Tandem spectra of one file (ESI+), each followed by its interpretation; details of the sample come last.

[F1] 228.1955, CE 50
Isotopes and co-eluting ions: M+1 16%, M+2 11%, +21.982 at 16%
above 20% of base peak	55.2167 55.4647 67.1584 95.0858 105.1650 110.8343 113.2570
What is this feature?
Composition C13H26NO2+; not identified further. This scan alone may not settle the call. Some main peaks are unassigned, so the spectrum may be mixed. RT 10.6 min.

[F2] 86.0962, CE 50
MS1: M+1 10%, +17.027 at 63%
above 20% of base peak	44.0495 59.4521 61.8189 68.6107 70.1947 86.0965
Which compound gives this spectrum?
Composition C5H12N+; not identified further. This scan alone may not settle the call. RT 10.6 min.

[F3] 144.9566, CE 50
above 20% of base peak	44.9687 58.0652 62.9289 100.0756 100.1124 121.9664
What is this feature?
Reads as inorganic or metal-containing ion. The spectrum may be mixed. RT 10.6 min.

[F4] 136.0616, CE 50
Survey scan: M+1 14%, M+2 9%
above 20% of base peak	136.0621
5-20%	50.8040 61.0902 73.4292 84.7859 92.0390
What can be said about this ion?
Composition C5H6N5+; not identified further. This scan alone may not settle the call. RT 10.6 min.

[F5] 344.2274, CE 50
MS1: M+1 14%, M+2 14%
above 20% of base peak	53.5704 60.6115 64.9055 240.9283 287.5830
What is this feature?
Best ion formula, uncertain: C14H34NO8+. This scan alone may not settle the call. Some main peaks are unassigned, so the spectrum may be mixed. RT 10.6 min.

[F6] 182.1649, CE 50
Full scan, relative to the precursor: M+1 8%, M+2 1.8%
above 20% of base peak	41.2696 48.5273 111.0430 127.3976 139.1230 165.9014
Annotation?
Likely formula C10H19N3 ([M+H]+, ion C10H20N3+). Some main peaks are unassigned, so the spectrum may be mixed. RT 10.6 min.

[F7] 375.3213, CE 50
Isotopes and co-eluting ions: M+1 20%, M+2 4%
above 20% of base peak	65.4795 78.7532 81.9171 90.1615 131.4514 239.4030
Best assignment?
Best ion formula, uncertain: C20H43N2O4+. This scan alone may not settle the call. Some main peaks are unassigned, so the spectrum may be mixed. RT 10.6 min.

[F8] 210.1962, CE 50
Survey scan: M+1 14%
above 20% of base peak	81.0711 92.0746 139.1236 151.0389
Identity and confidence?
Composition C12H24N3+; not identified further. This scan alone may not settle the call. RT 10.6 min.

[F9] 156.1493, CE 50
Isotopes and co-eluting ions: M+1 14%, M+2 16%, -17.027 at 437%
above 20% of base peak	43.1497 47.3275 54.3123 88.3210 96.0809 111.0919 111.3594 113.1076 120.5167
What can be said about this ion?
Likely formula C8H17N3 ([M+H]+, ion C8H18N3+). Some main peaks are unassigned, so the spectrum may be mixed. RT 10.6 min.

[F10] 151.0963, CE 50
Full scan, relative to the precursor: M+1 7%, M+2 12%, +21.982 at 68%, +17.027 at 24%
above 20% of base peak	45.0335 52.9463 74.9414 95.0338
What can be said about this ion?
Likely formula C6H14O4 ([M+H]+, ion C6H15O4+). RT 10.6 min.
Chance of each structure for C6H14O4 [M+H]+: 0.10 2-ethylperoxyperoxy-2-methylpropane, CCOOOOC(C)(C)C; 0.90 none of these
Peaks: 45.0335: C2H5O+; 95.0338: C2H7O4+ (C4H8 lost)

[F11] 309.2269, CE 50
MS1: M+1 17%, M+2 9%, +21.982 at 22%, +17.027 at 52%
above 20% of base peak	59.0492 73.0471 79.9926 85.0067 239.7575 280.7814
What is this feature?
Best ion formula, uncertain: C15H33O6+. This scan alone may not settle the call. Some main peaks are unassigned, so the spectrum may be mixed. RT 10.6 min.

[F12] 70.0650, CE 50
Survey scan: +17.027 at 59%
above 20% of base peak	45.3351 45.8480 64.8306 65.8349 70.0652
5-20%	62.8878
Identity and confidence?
Composition C4H8N+; not identified further. Another ion of the same compound would help confirm this. Some main peaks are unassigned, so the spectrum may be mixed. RT 10.6 min.

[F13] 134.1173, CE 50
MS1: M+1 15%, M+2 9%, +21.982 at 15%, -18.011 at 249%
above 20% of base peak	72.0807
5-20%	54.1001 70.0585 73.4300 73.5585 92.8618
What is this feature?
Likely formula C6H15NO2 ([M+H]+, ion C6H16NO2+). RT 10.6 min.
Peaks: 72.0807: C4H10N+ (C2H6O2 lost)

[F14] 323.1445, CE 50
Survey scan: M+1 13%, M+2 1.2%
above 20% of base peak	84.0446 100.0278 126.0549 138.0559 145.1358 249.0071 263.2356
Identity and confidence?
Composition C12H23N2O8+; not identified further. This scan alone may not settle the call. RT 10.6 min.

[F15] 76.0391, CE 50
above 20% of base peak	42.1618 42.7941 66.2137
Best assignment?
Best ion formula, uncertain: C2H6NO2+. This scan alone may not settle the call. Some main peaks are unassigned, so the spectrum may be mixed. RT 10.6 min.

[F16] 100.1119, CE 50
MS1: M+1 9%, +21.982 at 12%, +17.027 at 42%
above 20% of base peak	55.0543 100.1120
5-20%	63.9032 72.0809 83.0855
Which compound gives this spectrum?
Likely formula C6H13N ([M+H]+, ion C6H14N+). Class: Organonitrogen compounds. RT 10.6 min.
Chance of each structure for C6H13N [M+H]+: 0.12 Cyclohexylamine, NC1CCCCC1; 0.04 2,2,3,3-tetramethylaziridine, CC1(C)NC1(C)C; 0.84 none of these
Peaks: 55.0543: C4H7+ (C2H7N lost); 72.0809: C4H10N+ (C2H4 lost); 83.0855: C6H11+ (NH3 lost); 100.1120: precursor

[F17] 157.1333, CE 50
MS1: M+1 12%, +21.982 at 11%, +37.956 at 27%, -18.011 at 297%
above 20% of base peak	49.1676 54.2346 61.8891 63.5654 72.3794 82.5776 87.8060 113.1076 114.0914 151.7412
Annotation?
Likely formula C8H16N2O ([M+H]+, ion C8H17N2O+). Some main peaks are unassigned, so the spectrum may be mixed. RT 10.6 min.

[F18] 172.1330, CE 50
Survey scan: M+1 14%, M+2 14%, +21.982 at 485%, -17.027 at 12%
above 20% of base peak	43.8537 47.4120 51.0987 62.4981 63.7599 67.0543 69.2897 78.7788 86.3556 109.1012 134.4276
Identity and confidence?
Composition C9H18NO2+; not identified further. Some main peaks are unassigned, so the spectrum may be mixed. RT 10.6 min.

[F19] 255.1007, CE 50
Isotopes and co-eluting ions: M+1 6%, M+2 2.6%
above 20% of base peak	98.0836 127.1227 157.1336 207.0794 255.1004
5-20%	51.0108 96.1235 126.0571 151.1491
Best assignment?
Best ion formula, uncertain: C8H19N2O5S+. This scan alone may not settle the call. RT 10.6 min.
Peaks: 51.0108: C3HN+•; 127.1227: C7H15N2+; 157.1336: C8H17N2O+ (H2O4S lost); 207.0794: C7H15N2O3S+ (CH4O2 lost); 255.1004: precursor

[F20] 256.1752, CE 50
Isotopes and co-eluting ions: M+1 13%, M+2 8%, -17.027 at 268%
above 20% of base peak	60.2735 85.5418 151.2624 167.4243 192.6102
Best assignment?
Composition C10H26NO6+; not identified further. Another ion of the same compound would help confirm this. Some main peaks are unassigned, so the spectrum may be mixed. RT 10.6 min.

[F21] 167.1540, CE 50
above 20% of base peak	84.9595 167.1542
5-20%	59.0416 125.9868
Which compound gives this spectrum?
Best ion formula, uncertain: C10H19N2+. Some main peaks are unassigned, so the spectrum may be mixed. The spectrum may be mixed. RT 10.6 min.

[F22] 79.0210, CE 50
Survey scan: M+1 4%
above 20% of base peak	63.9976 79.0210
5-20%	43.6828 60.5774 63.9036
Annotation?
Composition C2H7OS+; not identified further. This scan alone may not settle the call. RT 10.6 min.

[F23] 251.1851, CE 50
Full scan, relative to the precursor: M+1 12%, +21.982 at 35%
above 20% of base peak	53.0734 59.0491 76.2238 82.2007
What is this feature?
Composition C12H27O5+; not identified further. This scan alone may not settle the call. Some main peaks are unassigned, so the spectrum may be mixed. RT 10.6 min.

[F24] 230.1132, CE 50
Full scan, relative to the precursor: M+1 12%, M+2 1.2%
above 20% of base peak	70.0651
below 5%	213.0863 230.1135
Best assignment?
[M+H]+ of C9H15N3O4; a weak lead is prolylasparagine, NC(=O)CC(NC(=O)C1CCCN1)C(=O)O or something close to it. RT 10.6 min.
Chance of each structure for C9H15N3O4 [M+H]+: 0.69 prolylasparagine, NC(=O)CC(NC(=O)C1CCCN1)C(=O)O; 0.31 none of these
Peaks: 70.0651: C4H8N+; 230.1135: precursor

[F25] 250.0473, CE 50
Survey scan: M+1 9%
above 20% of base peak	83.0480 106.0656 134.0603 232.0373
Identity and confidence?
Tentatively Pyridoxine phosphate, Cc1ncc(COP(=O)(O)O)c(CO)c1O (C8H12NO6P, [M+H]+). RT 10.6 min.
Chance of each structure for C8H12NO6P [M+H]+: 0.51 Pyridoxine phosphate, Cc1ncc(COP(=O)(O)O)c(CO)c1O; 0.04 O=Cc1ccc(CO)n1CCOP(=O)(O)O; 0.45 none of these
Peaks: 106.0656: C7H8N+; 134.0603: C8H8NO+; 232.0373: C8H11NO5P+ (H2O lost)

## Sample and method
Species: Homo sapiens (uninfected)
Mass spectrometer: Thermo Orbitrap Exploris 240
Health: uninfected
Time: 8 h
Material: red blood cells
Dose: 41 µM
Sample: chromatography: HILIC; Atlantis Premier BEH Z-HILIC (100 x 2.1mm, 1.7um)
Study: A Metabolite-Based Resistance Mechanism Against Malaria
